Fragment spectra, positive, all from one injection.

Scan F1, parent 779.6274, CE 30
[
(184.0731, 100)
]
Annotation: Ion C42H88N2O8P+, likely [M+NH4]+ of C42H84NO8P; structure open. Eluted at 723 s.
Peak assignments: 184.0731: C5H15NO4P+

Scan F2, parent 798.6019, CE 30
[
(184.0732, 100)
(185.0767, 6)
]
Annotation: Best ion formula, uncertain: C45H85NO8P+. Likely class: Glycerophospholipids. Eluted at 723 s.
Peak assignments: 184.0732: C5H15NO4P+

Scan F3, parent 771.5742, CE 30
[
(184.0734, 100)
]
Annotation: Tentatively PE-NMe2(18:2(9Z,12Z)/18:1(9Z)), CCCCCC=CCC=CCCCCCCCC(=O)OCC(COP(=O)(O)OCCN(C)C)OC(=O)CCCCCCCC=CCCCCCCCC or a related isomer (C43H80NO8P, [M+H]+). What was isolated is the M+1 isotope of that ion. Eluted at 723 s.

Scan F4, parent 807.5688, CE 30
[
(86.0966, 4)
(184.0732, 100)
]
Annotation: Best ion formula, uncertain: C44H82NNaO8P+. What was isolated is the M+1 isotope of that ion. Eluted at 723 s.

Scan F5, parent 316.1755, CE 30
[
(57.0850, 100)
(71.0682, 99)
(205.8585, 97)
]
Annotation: Best ion formula, uncertain: C15H26NO6+. This scan alone may not settle the call. Some main peaks are unassigned, so the spectrum may be mixed. Eluted at 723 s.

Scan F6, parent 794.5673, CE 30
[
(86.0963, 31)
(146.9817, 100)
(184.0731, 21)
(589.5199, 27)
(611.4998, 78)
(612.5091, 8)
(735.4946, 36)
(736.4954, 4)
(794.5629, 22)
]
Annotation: Best ion formula, uncertain: C43H82NNaO8P+. Likely class: Glycerophospholipids. Eluted at 724 s.
Peak assignments: 86.0963: C5H12N+; 146.9817: C2H5NaO4P+; 794.5629: C43H82NNaO8P+ precursor

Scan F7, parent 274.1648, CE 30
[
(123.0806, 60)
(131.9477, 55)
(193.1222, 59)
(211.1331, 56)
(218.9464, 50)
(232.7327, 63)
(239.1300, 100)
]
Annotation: Best ion formula, uncertain: C13H24NO5+. This scan alone may not settle the call. Eluted at 724 s.

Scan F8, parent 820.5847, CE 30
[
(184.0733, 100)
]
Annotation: Ion C47H83NO8P+, likely [M+H]+ of C47H82NO8P; structure open. Eluted at 724 s.
Peak assignments: 184.0733: C5H15NO4P+

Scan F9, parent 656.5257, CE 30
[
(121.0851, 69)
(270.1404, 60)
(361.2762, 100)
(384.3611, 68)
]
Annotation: Best ion formula, uncertain: C41H70NO5+. This scan alone may not settle the call. Eluted at 724 s.
Peak assignments: 121.0851: C5H13O3+; 270.1404: C21H18+•; 384.3611: C27H46N+

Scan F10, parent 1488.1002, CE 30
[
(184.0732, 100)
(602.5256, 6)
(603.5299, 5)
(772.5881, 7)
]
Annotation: Tentatively CCCCCCC=CCCCCCCCC(=O)OCC(COP(=O)(O)OCCN(C)C)OC(=O)CCCCCCCCC=CCCCCCCC or a related isomer (C41H78NO8P, [2M+H]+). This ion alone may not settle the call. Eluted at 725 s.
Peak assignments: 184.0732: C5H15NO4P+

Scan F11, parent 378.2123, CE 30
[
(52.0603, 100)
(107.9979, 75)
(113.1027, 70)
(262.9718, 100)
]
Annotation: Best ion formula, uncertain: C17H32NO8+. This scan alone may not settle the call. Some main peaks are unassigned, so the spectrum may be mixed. Eluted at 725 s.

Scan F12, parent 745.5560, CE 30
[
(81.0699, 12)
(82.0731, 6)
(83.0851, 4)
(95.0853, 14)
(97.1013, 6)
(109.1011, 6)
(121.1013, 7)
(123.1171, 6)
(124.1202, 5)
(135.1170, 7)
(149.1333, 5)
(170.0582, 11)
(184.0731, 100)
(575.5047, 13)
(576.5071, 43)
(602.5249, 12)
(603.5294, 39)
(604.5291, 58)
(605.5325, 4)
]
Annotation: Ion formula C41H79NO8P+; adduct and structure open. Likely class: Glycerophospholipids. What was isolated is the M+1 isotope of that ion. Eluted at 725 s.

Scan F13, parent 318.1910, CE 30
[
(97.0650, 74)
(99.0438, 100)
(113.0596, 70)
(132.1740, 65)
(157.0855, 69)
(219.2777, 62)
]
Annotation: Ion formula C15H28NO6+; adduct and structure open. This scan alone may not settle the call. Eluted at 725 s.
Peak assignments: 97.0650: C6H9O+; 99.0438: C5H7O2+; 113.0596: C6H9O2+; 157.0855: C8H13O3+

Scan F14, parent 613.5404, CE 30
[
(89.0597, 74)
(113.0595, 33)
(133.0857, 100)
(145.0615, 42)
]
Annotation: Ion C37H73O6+, likely [M+H]+ of C37H72O6; structure open. This scan alone may not settle the call. Eluted at 726 s.
Peak assignments: 113.0595: C6H9O2+

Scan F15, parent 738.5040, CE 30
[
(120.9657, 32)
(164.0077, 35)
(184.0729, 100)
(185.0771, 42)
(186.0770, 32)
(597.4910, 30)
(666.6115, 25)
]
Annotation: Best ion formula, uncertain: C39H74NNaO8P+. Eluted at 726 s.

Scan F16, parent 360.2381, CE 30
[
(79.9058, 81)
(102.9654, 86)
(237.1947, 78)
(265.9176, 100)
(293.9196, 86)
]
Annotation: Best ion formula, uncertain: C18H34NO6+. This ion alone may not settle the call. Some main peaks are unassigned, so the spectrum may be mixed. The spectrum may be mixed. Eluted at 726 s.

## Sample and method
Source: Caenorhabditis elegans
Mass spectrometer: Thermo Orbitrap ID-X Tribrid
Study design: Lipidomics of C. elegans comparing wild type, osm-8 null mutants and osm-8; ptr-23 double mutants grown under isotonic conditions. The study asks how skin-expressed osm-8 and ptr-23 alter lysosomal lipids such as BMP.
Run details: material: whole worms (day 1 adults); genotype: wild type; method: positive mode lipidomics, C18; medium: NGM plates with OP50, 51 mM NaCl; time: day 1 adult
Data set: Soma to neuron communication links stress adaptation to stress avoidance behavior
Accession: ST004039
